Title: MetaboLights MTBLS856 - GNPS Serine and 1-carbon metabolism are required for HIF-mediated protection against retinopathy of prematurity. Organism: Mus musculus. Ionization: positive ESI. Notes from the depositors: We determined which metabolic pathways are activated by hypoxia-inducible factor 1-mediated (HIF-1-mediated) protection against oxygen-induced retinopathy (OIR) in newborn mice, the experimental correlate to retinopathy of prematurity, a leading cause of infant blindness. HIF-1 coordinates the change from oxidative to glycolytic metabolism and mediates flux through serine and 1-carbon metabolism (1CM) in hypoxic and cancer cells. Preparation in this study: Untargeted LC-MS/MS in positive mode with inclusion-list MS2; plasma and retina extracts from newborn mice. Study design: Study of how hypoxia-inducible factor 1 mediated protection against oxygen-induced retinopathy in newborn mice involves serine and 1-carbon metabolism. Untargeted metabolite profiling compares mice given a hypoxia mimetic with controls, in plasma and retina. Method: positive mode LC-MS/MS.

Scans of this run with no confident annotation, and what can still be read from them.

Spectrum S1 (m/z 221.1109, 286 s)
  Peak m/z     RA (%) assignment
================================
   58.0654         32   C3H8N+
   90.0373         80  C3H8NS+
   91.0410         27
   92.0331        100
  147.0921         18 C9H11N2+
  148.0950         12
  165.0562         11
  166.0487         11
Likely Xylazine, Cc1cccc(C)c1NC1=NCCCS1 (C12H16N2S, [M+H]+). Class: Benzene and substituted derivatives.
Ranked candidates for C12H16N2S [M+H]+: Xylazine, Cc1cccc(C)c1NC1=NCCCS1 (76%); other (24%)

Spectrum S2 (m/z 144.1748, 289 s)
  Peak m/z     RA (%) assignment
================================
   57.0702         14    C4H9+
   88.1120         31  C5H14N+
  121.9664          6
  144.1748        100 C9H22N+ (precursor)
Ion C9H22N+, likely [M+H]+ of C9H21N; structure open. Class: Organonitrogen compounds.

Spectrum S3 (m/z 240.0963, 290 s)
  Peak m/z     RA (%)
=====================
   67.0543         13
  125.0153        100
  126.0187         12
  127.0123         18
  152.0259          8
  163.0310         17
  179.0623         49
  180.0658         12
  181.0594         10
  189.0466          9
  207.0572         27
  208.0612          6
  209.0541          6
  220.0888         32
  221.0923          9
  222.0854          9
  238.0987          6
Likely Ketamine, CNC1(c2ccccc2Cl)CCCCC1=O (C13H16ClNO, [M+H]+). Class: Benzene and substituted derivatives. What was isolated is the M+2 isotope of that ion.

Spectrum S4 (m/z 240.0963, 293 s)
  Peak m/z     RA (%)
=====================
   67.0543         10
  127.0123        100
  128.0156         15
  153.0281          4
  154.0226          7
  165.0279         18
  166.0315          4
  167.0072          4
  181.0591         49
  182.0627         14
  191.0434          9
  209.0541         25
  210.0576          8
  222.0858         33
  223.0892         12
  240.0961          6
Best ion formula, uncertain: C13H17ClNO+. What was isolated is the M+2 isotope of that ion.

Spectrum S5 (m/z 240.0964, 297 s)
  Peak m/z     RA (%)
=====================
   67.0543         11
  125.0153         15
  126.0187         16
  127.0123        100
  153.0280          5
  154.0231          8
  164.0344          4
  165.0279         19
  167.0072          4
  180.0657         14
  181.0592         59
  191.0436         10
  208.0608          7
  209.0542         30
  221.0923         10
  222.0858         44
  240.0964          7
Ion formula C13H17ClNO+; adduct and structure open. What was isolated is the M+2 isotope of that ion.

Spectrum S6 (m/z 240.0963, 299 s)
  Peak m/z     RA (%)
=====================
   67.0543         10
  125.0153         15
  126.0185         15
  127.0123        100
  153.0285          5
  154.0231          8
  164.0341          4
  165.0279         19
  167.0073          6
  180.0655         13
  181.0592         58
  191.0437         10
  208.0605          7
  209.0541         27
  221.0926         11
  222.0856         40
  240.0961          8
Ion formula C13H17ClNO+; adduct and structure open. What was isolated is the M+2 isotope of that ion.

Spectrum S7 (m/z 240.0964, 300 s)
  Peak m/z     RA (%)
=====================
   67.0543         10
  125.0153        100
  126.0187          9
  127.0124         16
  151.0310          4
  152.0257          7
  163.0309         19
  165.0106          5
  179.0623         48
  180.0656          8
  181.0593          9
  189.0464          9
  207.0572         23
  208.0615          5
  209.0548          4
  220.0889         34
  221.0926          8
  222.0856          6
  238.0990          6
Likely Ketamine, CNC1(c2ccccc2Cl)CCCCC1=O (C13H16ClNO, [M+H]+). What was isolated is the M+2 isotope of that ion.

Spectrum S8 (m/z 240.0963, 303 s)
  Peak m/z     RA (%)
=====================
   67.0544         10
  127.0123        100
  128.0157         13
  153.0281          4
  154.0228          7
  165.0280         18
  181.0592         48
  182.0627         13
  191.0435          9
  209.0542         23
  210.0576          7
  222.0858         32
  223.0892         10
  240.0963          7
Best ion formula, uncertain: C13H17ClNO+. What was isolated is the M+2 isotope of that ion.
